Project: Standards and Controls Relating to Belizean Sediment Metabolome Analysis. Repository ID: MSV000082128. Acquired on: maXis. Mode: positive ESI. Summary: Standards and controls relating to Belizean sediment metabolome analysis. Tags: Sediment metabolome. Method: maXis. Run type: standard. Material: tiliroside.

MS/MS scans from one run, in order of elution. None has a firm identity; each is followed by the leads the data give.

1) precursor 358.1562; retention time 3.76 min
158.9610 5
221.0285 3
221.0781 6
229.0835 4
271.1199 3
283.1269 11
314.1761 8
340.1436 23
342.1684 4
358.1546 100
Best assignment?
[M+H]+ of C19H20FN3O3; best candidate, uncertain: Danofloxacin, CN1CC2CC1CN2c1cc2c(cc1F)c(=O)c(C(=O)O)cn2C1CC1.

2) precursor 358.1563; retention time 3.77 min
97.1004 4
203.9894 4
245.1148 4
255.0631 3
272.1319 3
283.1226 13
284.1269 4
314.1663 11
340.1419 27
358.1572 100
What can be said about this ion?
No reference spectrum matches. No confident formula. Mass differences fit CO2 to 314.1663, C2H5NO2 to 283.1226.

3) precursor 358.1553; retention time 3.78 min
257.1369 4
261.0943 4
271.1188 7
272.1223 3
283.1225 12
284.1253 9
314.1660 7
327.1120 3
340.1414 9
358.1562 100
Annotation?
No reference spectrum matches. No confident formula. Mass differences fit CH5N to 327.1120, C2H5NO2 to 283.1225.

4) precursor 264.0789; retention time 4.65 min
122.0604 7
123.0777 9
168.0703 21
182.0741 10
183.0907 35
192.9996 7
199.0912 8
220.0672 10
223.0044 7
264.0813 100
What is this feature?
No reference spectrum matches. Tentative formulas, best first: C12H14N3O2S+ (score 0.29, explains 43%).

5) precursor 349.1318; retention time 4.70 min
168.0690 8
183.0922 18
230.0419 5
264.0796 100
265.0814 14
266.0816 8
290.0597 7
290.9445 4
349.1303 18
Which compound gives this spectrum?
Likely Torasemide, Cc1cccc(Nc2ccncc2S(=O)(=O)NC(=O)NC(C)C)c1 (C16H20N4O3S, [M+H]+). A better scan would help confirm this. Estimated probability 0.88.
Peak formulas, by exact mass: 349.1303 = C16H21N4O3S+ (precursor); 264.0796 = C14H16O3S+•
Chance of each structure for C16H20N4O3S [M+H]+: Torasemide, Cc1cccc(Nc2ccncc2S(=O)(=O)NC(=O)NC(C)C)c1 (88%); something else (12%)

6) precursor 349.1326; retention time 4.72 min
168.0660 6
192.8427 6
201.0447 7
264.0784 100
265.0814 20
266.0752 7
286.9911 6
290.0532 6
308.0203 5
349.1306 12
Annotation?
Torasemide, Cc1cccc(Nc2ccncc2S(=O)(=O)NC(=O)NC(C)C)c1; C16H20N4O3S, [M+H]+. No standard was run. A better scan would help confirm this. Estimated probability 0.93.
Peak formulas, by exact mass: 349.1306 = C16H21N4O3S+ (precursor); 264.0784 = C12H14N3O2S+ (piece *NS(=O)(=O)c1cnccc1Nc1cccc(C)c1)
Chance of each structure for C16H20N4O3S [M+H]+: Torasemide, Cc1cccc(Nc2ccncc2S(=O)(=O)NC(=O)NC(C)C)c1 (93%); something else (7%)

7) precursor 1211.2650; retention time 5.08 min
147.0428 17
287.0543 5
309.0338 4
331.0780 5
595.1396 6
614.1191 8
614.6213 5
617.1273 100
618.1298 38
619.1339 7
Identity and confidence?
The ion is C60H52NaO26+. Some main peaks are unassigned, so the spectrum may be mixed.

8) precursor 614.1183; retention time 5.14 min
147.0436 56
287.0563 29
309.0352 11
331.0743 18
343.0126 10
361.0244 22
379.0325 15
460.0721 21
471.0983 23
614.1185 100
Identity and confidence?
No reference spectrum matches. Tentative formulas, best first: C25H28NO15S+ (score 0.21, explains 97%); C22H32NO15S2+ (score 0.09, explains 97%).

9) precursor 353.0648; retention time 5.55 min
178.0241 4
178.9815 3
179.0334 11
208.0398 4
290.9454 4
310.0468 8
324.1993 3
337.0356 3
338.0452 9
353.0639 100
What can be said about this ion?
Tentatively Daphnoretin, COc1cc2cc(Oc3ccc4ccc(=O)oc4c3)c(=O)oc2cc1O or a related isomer (C19H12O7, [M+H]+).

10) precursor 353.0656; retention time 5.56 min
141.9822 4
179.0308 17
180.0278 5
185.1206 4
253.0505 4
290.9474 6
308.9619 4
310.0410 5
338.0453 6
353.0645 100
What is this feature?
The ion is C19H13O7+. A better scan would help confirm this.

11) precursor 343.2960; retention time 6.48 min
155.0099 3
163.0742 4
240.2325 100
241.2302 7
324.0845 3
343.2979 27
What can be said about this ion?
Best ion formula, uncertain: C19H39N2O3+. A better scan would help confirm this.

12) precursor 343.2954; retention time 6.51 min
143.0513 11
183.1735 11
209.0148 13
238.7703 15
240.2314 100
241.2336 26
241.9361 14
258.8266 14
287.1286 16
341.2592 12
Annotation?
Best ion formula, uncertain: C19H39N2O3+. Some main peaks are unassigned, so the spectrum may be mixed.

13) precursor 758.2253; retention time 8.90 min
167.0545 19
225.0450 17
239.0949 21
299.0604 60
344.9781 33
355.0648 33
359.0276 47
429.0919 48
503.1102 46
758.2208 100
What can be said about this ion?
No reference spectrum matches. No confident formula.

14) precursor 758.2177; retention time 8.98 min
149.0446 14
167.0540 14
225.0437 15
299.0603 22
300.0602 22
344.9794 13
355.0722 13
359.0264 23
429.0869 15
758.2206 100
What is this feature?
Likely siloxane background ion. A better scan would help confirm this. Estimated probability 0.93.

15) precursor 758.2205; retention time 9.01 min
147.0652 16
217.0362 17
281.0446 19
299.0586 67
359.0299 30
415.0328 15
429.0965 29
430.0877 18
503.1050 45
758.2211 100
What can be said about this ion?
Likely siloxane background ion. A better scan would help confirm this. Estimated probability 0.93.

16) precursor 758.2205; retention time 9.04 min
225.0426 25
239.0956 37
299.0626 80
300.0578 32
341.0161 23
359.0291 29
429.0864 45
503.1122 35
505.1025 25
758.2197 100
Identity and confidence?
Likely siloxane background ion. A better scan would help confirm this. Estimated probability 0.93.

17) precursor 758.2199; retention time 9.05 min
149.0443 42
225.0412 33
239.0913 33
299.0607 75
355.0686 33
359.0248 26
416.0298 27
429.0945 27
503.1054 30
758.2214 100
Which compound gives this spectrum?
Likely siloxane background ion. Estimated probability 0.95.

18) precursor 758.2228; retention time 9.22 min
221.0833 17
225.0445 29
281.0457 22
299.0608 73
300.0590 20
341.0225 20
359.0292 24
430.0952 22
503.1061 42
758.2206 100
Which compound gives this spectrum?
Likely siloxane background ion. A better scan would help confirm this. Estimated probability 0.93.

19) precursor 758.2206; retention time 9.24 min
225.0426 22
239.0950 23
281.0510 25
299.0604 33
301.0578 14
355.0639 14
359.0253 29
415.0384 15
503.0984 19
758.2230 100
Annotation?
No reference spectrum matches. No confident formula.

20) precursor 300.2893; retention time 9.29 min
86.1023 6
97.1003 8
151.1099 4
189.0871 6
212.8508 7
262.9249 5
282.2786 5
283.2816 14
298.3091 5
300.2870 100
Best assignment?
The ion is C18H38NO2+.

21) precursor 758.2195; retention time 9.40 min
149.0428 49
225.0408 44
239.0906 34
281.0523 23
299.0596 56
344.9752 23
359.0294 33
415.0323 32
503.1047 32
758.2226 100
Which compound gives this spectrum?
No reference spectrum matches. No confident formula.

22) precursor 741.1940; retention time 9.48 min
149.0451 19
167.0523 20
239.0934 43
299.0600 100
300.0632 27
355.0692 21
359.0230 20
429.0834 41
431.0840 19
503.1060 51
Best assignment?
Likely siloxane background ion. Estimated probability 0.95.

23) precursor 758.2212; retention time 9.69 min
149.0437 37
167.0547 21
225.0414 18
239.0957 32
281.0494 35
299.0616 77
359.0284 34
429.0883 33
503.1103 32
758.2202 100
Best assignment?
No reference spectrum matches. No confident formula.

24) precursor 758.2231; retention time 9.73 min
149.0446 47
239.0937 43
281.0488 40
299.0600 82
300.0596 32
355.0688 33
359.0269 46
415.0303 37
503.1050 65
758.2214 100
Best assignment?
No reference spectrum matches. No confident formula.

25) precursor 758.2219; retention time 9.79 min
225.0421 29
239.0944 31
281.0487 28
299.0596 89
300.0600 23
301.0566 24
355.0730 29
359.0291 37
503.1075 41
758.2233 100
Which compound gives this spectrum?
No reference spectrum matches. No confident formula.

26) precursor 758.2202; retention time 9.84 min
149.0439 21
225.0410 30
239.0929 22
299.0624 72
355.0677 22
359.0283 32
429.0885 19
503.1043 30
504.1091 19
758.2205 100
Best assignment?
Likely siloxane background ion. Estimated probability 0.95.

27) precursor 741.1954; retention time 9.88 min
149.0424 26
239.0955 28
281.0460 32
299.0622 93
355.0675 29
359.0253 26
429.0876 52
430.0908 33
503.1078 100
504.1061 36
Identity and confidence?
Likely siloxane background ion. Estimated probability 0.95.

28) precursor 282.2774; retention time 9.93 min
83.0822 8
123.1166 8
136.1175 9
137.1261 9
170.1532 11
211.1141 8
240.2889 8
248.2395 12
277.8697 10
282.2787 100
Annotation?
Best ion formula, uncertain: C18H36NO+. A better scan would help confirm this.

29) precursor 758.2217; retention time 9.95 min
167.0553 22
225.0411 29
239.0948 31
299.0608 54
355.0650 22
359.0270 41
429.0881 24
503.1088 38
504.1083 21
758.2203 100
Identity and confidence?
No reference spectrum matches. No confident formula.

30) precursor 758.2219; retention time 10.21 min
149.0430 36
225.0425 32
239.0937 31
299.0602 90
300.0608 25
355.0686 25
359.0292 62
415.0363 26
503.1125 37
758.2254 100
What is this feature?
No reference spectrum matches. No confident formula.

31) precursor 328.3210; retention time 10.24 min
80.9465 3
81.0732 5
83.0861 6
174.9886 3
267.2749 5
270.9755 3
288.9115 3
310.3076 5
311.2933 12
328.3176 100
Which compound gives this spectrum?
Tentatively NAE 18:0, CCCCCCCCCCCCCCCCCC(=O)NCCO or a related isomer (C20H41NO2, [M+H]+).

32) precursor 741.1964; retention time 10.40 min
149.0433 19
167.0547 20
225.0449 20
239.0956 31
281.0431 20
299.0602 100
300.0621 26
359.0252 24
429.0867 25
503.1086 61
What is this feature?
Likely siloxane background ion. Estimated probability 0.95.

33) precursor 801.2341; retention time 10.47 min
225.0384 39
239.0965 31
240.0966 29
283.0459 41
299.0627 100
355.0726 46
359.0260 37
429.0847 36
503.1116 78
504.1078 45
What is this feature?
Likely siloxane background ion. A better scan would help confirm this. Estimated probability 0.93.

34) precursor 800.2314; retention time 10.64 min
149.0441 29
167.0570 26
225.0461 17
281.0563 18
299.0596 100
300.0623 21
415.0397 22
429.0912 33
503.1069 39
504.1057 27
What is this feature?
Likely siloxane background ion. Estimated probability 0.95.
